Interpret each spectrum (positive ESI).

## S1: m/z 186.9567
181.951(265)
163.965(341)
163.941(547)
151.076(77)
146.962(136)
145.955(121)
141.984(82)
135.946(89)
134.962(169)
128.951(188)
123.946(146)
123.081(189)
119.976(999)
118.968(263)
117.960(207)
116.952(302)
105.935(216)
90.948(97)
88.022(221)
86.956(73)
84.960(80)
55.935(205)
Likely inorganic or metal-containing ion. Estimated probability 0.80. Observed at 318 s.

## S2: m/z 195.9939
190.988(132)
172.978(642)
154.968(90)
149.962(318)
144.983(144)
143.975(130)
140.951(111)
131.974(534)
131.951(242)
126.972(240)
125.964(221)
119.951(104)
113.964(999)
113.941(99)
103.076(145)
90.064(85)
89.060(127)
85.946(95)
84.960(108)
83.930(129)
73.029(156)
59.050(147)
Likely inorganic or metal-containing ion. Estimated probability 0.80. Observed at 319 s.

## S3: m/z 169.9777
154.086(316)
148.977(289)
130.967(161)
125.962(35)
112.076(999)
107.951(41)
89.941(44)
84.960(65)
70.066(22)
Likely iron adduct ion: FeC4H6N2O2+. Estimated probability 0.88. Observed at 324 s.

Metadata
Organism: Piper methysticum
Mass spectrometer: Q Exactive
Study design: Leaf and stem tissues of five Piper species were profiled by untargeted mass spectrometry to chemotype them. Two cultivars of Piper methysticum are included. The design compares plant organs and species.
Sample metadata: strain: Honokane; material: leaf
Study: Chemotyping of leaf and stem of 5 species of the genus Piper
Tags: piper
